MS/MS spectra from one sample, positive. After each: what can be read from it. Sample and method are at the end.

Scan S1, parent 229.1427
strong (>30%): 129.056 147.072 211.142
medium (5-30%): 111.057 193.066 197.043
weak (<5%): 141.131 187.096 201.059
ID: Ion formula probably C12H21O4+. A better scan would help confirm this. Much of the strong signal is not assigned to this ion. Observed at 10.3 min.

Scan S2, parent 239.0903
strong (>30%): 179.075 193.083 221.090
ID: Ion formula probably C12H15O5+. A better scan would help confirm this. Much of the strong signal is not assigned to this ion. Observed at 10.3 min.

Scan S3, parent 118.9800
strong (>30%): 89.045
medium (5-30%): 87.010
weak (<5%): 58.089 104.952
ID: Likely inorganic or metal-containing ion. A better scan would help confirm this. Observed at 10.3 min.

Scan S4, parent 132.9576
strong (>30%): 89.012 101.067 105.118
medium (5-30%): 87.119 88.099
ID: Likely inorganic or metal-containing ion. A better scan would help confirm this. Observed at 10.3 min.

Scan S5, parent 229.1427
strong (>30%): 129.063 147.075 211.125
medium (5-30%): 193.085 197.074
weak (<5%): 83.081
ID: Ion C12H21O4+, likely [M+H]+ of C12H20O4; structure open. Much of the strong signal is not assigned to this ion. Observed at 10.3 min.

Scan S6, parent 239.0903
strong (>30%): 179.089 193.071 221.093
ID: Ion formula probably C12H15O5+. A better scan would help confirm this. Much of the strong signal is not assigned to this ion. Observed at 10.3 min.

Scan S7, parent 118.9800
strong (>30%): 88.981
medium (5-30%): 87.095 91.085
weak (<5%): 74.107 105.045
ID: Likely inorganic or metal-containing ion. A better scan would help confirm this. Observed at 10.3 min.

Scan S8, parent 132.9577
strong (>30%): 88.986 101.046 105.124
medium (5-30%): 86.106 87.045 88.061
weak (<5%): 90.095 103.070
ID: Likely inorganic or metal-containing ion. A better scan would help confirm this. Observed at 10.3 min.

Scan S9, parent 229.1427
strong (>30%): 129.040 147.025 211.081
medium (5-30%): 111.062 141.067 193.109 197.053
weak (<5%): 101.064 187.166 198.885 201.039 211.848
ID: Ion formula probably C12H21O4+. A better scan would help confirm this. Much of the strong signal is not assigned to this ion. Observed at 10.3 min.

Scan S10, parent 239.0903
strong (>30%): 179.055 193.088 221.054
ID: Ion formula probably C12H15O5+. A better scan would help confirm this. Much of the strong signal is not assigned to this ion. Observed at 10.3 min.

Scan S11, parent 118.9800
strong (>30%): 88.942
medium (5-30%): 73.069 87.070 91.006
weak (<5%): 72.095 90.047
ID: Likely inorganic or metal-containing ion. A better scan would help confirm this. Observed at 10.3 min.

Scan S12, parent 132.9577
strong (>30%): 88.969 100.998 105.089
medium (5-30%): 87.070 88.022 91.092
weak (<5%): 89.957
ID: Likely inorganic or metal-containing ion. A better scan would help confirm this. Observed at 10.3 min.

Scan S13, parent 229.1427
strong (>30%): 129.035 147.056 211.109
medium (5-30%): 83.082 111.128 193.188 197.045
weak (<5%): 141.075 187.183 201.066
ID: Ion formula C12H21O4+; adduct and structure open. A better scan would help confirm this. Much of the strong signal is not assigned to this ion. Observed at 10.3 min.

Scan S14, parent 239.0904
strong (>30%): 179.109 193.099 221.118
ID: Ion formula probably C12H15O5+. A better scan would help confirm this. Much of the strong signal is not assigned to this ion. Observed at 10.3 min.

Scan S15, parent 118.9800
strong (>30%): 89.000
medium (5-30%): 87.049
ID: Likely inorganic or metal-containing ion. A better scan would help confirm this. Observed at 10.3 min.

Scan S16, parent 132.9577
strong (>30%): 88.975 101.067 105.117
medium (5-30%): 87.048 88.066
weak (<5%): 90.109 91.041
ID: Likely inorganic or metal-containing ion. A better scan would help confirm this. Observed at 10.3 min.

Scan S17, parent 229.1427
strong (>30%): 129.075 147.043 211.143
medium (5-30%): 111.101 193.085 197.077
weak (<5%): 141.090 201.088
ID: Ion formula probably C12H21O4+. A better scan would help confirm this. Much of the strong signal is not assigned to this ion. Observed at 10.3 min.

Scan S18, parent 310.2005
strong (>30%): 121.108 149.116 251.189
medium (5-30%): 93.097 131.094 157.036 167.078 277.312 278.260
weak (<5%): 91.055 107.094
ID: Ion C15H29NNaO4+, likely [M+Na]+ of C15H29NO4; structure open. This ion alone may not settle the call. Observed at 10.4 min.
Peaks:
- 91.055 C7H7+
- 149.116 C7H17O3+

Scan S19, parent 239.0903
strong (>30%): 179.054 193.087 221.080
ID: Ion formula probably C12H15O5+. A better scan would help confirm this. Observed at 10.4 min.
Peaks:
- 193.087 C11H13O3+ (CH2O2 lost)
- 221.080 C12H13O4+ (H2O lost)

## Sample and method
MS platform: LTQ Orbitrap Velos (Thermo Scientific)
Run type: pooled QC
Study: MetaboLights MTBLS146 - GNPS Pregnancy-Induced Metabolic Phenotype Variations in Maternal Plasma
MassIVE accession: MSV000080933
